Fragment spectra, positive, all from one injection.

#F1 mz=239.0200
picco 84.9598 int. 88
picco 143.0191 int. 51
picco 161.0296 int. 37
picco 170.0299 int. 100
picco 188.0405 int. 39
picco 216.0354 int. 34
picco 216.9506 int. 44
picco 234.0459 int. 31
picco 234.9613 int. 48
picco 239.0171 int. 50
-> Unknown. Retention time: 0.3 min.

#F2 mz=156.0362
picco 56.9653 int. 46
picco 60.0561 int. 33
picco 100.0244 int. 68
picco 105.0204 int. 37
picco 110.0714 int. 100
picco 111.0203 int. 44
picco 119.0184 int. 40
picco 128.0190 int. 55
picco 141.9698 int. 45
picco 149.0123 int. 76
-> Unassigned. Retention time: 0.3 min.

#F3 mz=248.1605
picco 60.0561 int. 6
picco 60.0812 int. 100 [C3H10N+]
picco 68.0498 int. 10 [C4H6N+]
picco 72.0811 int. 6 [C4H10N+]
picco 86.0602 int. 26 [C4H8NO+]
picco 86.0965 int. 22 [C5H12N+]
picco 114.0551 int. 12 [C5H8NO2+]
picco 132.0656 int. 52 [C5H10NO3+]
picco 191.1391 int. 63 [C8H19N2O3+ loss of C2H3NO]
picco 248.1588 int. 12 [C10H22N3O4+ (precursor)]
-> Best ion formula, uncertain: C10H22N3O4+. Class: Carboxylic acids and derivatives. (p = 0.73). Retention time: 0.4 min.

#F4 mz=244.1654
picco 56.9653 int. 10
picco 60.0561 int. 100
picco 143.0016 int. 14
picco 144.1024 int. 9 [C7H14NO2+]
picco 157.0174 int. 11
picco 161.0124 int. 16
picco 167.1066 int. 10 [C10H15O2+ loss of CH7N3O]
picco 175.0284 int. 8
picco 181.0972 int. 11 [C9H13N2O2+ loss of C2H9NO]
picco 244.1653 int. 12 [C11H22N3O3+ (precursor)]
-> Best ion formula, uncertain: C11H22N3O3+. (p = 0.59). Retention time: 0.4 min.

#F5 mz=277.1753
picco 60.0561 int. 13
picco 100.0757 int. 43 [C5H10NO+]
picco 112.0758 int. 15 [C6H10NO+]
picco 114.0916 int. 5 [C6H12NO+]
picco 118.0866 int. 7 [C5H12NO2+]
picco 128.0704 int. 8 [C6H10NO2+]
picco 130.0864 int. 45 [C6H12NO2+]
picco 160.1078 int. 5
picco 174.1126 int. 61 [C8H16NO3+]
picco 277.1756 int. 100 [C12H25N2O5+ (precursor)]
-> Ion C12H25N2O5+, likely [M+H]+ of C12H24N2O5; structure open. Class: Oxazinanes. (p = 0.89). Retention time: 0.4 min.
Ranked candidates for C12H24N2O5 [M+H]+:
- [O-][N+]1(CCOCC[N+]2([O-])CCOCC2)CCOCC1 (in silico): 0.15
- 4-[2-(2-morpholin-4-yloxyethoxy)ethoxy]morpholine, C(CON1CCOCC1)OCCON1CCOCC1: 0.04
- not listed: 0.81

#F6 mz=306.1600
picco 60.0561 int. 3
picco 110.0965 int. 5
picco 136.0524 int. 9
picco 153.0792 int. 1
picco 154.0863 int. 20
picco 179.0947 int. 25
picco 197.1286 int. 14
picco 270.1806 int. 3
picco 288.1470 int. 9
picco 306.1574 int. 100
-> Fragments with one fitting formula: 110.0965 C7H12N+. Retention time: 0.5 min.

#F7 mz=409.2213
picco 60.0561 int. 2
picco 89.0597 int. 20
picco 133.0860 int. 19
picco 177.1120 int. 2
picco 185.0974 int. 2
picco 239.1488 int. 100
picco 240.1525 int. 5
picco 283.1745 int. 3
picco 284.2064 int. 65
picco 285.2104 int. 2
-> Fragments with one fitting formula: 133.0860 C6H13O3+, 89.0597 C4H9O2+. Often a marker: 133.0860 (polyethylene glycol unit), 89.0597 (polyethylene glycol unit); isomers are possible. Retention time: 0.6 min.

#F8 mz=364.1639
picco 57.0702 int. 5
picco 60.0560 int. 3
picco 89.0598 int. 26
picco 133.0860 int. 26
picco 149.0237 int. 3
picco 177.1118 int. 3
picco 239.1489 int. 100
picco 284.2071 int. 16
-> Losses from the precursor: SO3 to 284.2071. Fragments with one fitting formula: 133.0860 C6H13O3+, 89.0598 C4H9O2+, 57.0702 C4H9+. Often a marker: 133.0860 (polyethylene glycol unit), 89.0598 (polyethylene glycol unit); isomers are possible. Retention time: 0.6 min.

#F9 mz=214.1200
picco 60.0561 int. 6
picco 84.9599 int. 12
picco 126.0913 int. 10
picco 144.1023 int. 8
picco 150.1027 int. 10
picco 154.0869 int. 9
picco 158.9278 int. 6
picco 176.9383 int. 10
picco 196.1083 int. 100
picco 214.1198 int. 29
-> Ion formula C12H17NNaO+; adduct and structure open. This ion alone may not settle the call. Retention time: 0.6 min.

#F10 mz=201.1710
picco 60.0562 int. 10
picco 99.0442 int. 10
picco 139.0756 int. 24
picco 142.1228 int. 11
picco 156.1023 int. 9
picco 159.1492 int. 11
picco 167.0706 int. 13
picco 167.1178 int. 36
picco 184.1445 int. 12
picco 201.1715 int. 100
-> Best ion formula, uncertain: C9H21N4O+. The call may need more than this one scan. Retention time: 0.7 min.

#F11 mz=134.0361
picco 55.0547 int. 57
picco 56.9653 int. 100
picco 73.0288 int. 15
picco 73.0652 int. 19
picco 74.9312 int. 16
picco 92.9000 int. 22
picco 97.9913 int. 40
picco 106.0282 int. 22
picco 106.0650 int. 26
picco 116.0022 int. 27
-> Fragments with one fitting formula: 73.0652 C4H9O+, 73.0288 C3H5O2+, 55.0547 C4H7+. Retention time: 0.7 min.

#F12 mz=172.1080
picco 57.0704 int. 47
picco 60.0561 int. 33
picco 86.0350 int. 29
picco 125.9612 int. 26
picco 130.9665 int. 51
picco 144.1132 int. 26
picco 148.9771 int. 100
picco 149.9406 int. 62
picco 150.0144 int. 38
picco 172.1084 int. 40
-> Losses from the precursor: CO to 144.1132. Fragments with one fitting formula: 144.1132 C6H14N3O+, 57.0704 C4H9+. Retention time: 0.8 min.

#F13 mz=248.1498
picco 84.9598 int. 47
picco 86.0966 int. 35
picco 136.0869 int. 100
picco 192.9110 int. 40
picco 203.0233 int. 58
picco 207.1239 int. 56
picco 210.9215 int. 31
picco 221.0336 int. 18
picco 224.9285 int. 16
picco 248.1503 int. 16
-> Best ion formula, uncertain: C11H22NO5+. A better scan would help confirm this. Retention time: 0.8 min.

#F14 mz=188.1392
picco 83.0856 int. 7 [C6H11+]
picco 110.0963 int. 8 [C7H12N+ loss of CH6N2O2]
picco 118.0653 int. 9
picco 128.1068 int. 8 [C7H14NO+ loss of CH4N2O]
picco 144.0805 int. 7
picco 146.0601 int. 36
picco 146.1176 int. 11 [C7H16NO2+ loss of CH2N2]
picco 153.1022 int. 12 [C8H13N2O+ loss of H2O + NH3]
picco 171.1124 int. 7 [C8H15N2O2+ loss of NH3]
picco 188.1394 int. 100 [C8H18N3O2+ (precursor)]
-> Ion C8H18N3O2+, likely [M+H]+ of C8H17N3O2; structure open. (p = 0.80). Retention time: 0.8 min.

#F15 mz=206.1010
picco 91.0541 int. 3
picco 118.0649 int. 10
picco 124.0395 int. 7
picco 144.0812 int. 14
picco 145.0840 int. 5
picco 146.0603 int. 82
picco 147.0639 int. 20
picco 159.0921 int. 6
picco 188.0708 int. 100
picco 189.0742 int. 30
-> [M+H]+ of C11H12N2O2, probably Tryptophan, NC(Cc1c[nH]c2ccccc12)C(=O)O. Class: Indoles and derivatives. The selected precursor is its M+1 isotope peak. (p = 0.73). Retention time: 0.8 min.

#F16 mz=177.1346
picco 55.9349 int. 11
picco 118.0864 int. 100 [C5H12NO2+ loss of CH5N3]
picco 125.9612 int. 6
picco 128.9509 int. 27
picco 135.9456 int. 13
picco 136.0736 int. 10
picco 136.0871 int. 11
picco 146.9615 int. 22
picco 149.0127 int. 7
picco 153.9561 int. 10
-> Best ion formula, uncertain: C6H17N4O2+. The call may need more than this one scan. (p = 0.82). Retention time: 1.0 min.
Ranked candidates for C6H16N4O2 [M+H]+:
- NC(N)=NCCNCC(O)CO (in silico): 0.11
- 2-[(4S)-4-amino-5,5-dihydroxypentyl]guanidine, NC(N)=NCCCC(N)C(O)O: 0.04
- not listed: 0.85

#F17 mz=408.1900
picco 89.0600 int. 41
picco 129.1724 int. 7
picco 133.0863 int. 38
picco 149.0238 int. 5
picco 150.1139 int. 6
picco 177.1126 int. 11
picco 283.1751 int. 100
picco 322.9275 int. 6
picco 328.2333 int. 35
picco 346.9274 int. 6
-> Losses from the precursor: SO3 to 328.2333. Fragments with one fitting formula: 133.0863 C6H13O3+, 89.0600 C4H9O2+. Often a marker: 133.0863 (polyethylene glycol unit), 89.0600 (polyethylene glycol unit); isomers are possible. Retention time: 1.1 min.

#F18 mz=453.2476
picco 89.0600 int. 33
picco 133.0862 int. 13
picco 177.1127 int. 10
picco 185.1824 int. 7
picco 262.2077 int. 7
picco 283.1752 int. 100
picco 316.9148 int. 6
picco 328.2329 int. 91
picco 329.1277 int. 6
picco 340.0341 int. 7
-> Fragments with one fitting formula: 133.0862 C6H13O3+, 89.0600 C4H9O2+. Often a marker: 89.0600 (polyethylene glycol unit); isomers are possible. Retention time: 1.1 min.

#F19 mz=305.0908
picco 60.0564 int. 14
picco 97.0050 int. 100 [CH6O3P+]
picco 99.0804 int. 11 [C6H11O+]
picco 111.0208 int. 93 [C2H8O3P+]
picco 163.0394 int. 17 [C9H7O3+]
picco 181.0507 int. 6
picco 195.0782 int. 53 [C7H16O4P+]
picco 209.0944 int. 17 [C8H18O4P+ loss of CH5O3P]
picco 253.8821 int. 8
picco 305.0910 int. 15 [C9H23O7P2+ (precursor)]
-> Best ion formula, uncertain: C9H23O7P2+. (p = 0.65). Retention time: 1.1 min.

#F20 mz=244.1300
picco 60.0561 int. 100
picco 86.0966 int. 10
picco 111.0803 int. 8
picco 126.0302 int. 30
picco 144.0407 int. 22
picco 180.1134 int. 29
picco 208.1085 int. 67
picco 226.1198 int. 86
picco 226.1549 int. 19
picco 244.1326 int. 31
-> Losses from the precursor: H2O to 226.1198, 2 H2O to 208.1085, CH2O2 + H2O to 180.1134. Formula candidates: C10H18N3O4+, score 0.64. Top candidate: [M+H]+ of C10H17N3O4. Under C10H18N3O4+: fragment formulas: 226.1198 C10H16N3O3+, 208.1085 C10H14N3O2+, 180.1134 C9H14N3O+, 144.0407 C4H6N3O3+, 126.0302 C4H4N3O2+, 111.0803 C7H11O+, 86.0966 C5H12N+. Retention time: 1.2 min.

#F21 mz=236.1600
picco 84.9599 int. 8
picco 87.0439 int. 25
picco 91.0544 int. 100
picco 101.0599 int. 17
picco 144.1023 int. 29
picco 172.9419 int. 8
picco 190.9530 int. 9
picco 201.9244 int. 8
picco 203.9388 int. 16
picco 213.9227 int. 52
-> Fragments with one fitting formula: 144.1023 C7H14NO2+, 101.0599 C5H9O2+, 87.0439 C4H7O2+. Retention time: 1.2 min.

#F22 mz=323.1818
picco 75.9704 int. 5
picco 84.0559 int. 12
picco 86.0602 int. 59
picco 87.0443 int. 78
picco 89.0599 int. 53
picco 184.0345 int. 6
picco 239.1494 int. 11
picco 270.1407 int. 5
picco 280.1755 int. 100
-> Losses from the precursor: HNCO to 280.1755. Fragments with one fitting formula: 89.0599 C4H9O2+, 87.0443 C4H7O2+, 86.0602 C4H8NO+. Often a marker: 89.0599 (polyethylene glycol unit); isomers are possible. Formula candidates: C13H27N2O7+, score 0.15. Retention time: 1.2 min.

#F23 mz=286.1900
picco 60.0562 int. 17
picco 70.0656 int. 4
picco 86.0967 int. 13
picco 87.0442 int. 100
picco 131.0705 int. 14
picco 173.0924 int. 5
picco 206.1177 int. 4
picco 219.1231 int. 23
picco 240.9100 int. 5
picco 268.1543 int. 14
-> Fragments with one fitting formula: 86.0967 C5H12N+. Retention time: 1.2 min.

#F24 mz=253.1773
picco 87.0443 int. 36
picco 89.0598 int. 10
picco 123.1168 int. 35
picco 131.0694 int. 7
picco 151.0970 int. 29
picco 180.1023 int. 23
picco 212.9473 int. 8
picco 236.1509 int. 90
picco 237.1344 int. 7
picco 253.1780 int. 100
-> Losses from the precursor: NH3 to 236.1509. Fragments with one fitting formula: 89.0598 C4H9O2+, 87.0443 C4H7O2+. Retention time: 1.2 min.

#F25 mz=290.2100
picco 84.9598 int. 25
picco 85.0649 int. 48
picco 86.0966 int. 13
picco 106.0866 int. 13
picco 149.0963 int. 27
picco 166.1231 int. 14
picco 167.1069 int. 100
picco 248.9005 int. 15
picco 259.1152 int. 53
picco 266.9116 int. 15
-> Fragments with one fitting formula: 166.1231 C10H16NO+, 149.0963 C10H13O+, 106.0866 C4H12NO2+, 86.0966 C5H12N+, 85.0649 C5H9O+. Retention time: 1.3 min.

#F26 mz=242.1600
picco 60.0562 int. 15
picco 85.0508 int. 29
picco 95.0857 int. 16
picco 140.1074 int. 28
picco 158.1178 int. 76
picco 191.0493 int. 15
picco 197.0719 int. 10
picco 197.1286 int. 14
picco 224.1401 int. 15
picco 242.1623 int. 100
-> Unassigned. Retention time: 1.3 min.

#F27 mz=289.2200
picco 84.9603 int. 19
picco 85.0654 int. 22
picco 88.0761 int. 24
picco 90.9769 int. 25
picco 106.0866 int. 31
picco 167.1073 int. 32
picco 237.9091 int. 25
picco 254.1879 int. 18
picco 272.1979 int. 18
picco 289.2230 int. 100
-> Fragments with one fitting formula: 106.0866 C4H12NO2+, 88.0761 C4H10NO+, 85.0654 C5H9O+. Retention time: 1.3 min.

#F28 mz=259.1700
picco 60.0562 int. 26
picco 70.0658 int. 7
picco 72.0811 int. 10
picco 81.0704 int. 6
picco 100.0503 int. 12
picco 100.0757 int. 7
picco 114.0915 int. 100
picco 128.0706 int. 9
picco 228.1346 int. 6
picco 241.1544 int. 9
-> Fragments with one fitting formula: 81.0704 C6H9+, 72.0811 C4H10N+, 70.0658 C4H8N+. Retention time: 1.3 min.

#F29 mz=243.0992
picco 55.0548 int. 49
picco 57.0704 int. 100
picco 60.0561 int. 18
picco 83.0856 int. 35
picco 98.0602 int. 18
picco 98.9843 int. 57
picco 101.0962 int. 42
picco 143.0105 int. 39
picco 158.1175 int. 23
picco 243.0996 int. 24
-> Fragments with one fitting formula: 101.0962 C6H13O+, 98.0602 C5H8NO+, 83.0856 C6H11+, 57.0704 C4H9+, 55.0548 C4H7+. Retention time: 1.4 min.

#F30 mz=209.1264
picco 59.0496 int. 100 [C3H7O+]
picco 84.9599 int. 43
picco 89.0599 int. 61
picco 103.0755 int. 91 [C5H11O2+]
picco 133.0863 int. 19
picco 143.9970 int. 24
picco 149.0602 int. 35
picco 150.0660 int. 18
picco 203.9389 int. 12
picco 209.1260 int. 83 [C9H18N2NaO2+ (precursor)]
-> Best ion formula, uncertain: C9H18N2NaO2+. (p = 0.65). Retention time: 1.4 min.

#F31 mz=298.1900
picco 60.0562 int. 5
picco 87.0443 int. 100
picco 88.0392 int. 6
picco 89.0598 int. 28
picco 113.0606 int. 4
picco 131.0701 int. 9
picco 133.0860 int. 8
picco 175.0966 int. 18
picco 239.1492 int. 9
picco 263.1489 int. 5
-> Fragments with one fitting formula: 133.0860 C6H13O3+, 89.0598 C4H9O2+, 88.0392 C3H6NO2+, 87.0443 C4H7O2+. Often a marker: 89.0598 (polyethylene glycol unit); isomers are possible. Retention time: 1.4 min.

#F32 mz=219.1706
picco 87.0443 int. 18 [C4H7O2+]
picco 99.0442 int. 21 [C5H7O2+]
picco 100.0505 int. 18
picco 139.0759 int. 32
picco 155.1067 int. 14 [C9H15O2+ loss of CH8N2O]
picco 156.1020 int. 100 [C8H14NO2+ loss of C2H9NO]
picco 165.0911 int. 18
picco 174.1128 int. 90 [C8H16NO3+ loss of C2H7N]
picco 183.1019 int. 69
picco 184.1056 int. 21
-> Ion C10H23N2O3+, likely [M+NH4]+ of C10H19NO3; structure open. (p = 0.82). Retention time: 1.4 min.

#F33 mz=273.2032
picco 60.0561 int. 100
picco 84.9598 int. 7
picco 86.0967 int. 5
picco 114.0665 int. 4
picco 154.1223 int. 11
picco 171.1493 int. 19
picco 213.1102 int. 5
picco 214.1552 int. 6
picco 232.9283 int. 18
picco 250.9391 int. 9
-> No confident match or formula. Retention time: 1.4 min.

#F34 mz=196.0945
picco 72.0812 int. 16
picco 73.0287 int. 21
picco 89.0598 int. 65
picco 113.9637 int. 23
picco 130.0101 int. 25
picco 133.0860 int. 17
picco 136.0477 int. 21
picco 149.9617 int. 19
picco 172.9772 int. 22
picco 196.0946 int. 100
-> Best ion formula, uncertain: C8H15NNaO3+. A better scan would help confirm this. Retention time: 1.4 min.

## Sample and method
Source given for the study: environmental samples
Mass spectrometer: Q Exactive
Preparation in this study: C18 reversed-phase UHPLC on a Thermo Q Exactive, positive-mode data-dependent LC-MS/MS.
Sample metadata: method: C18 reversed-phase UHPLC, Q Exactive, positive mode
Data set: EMP 500 Metabolomics
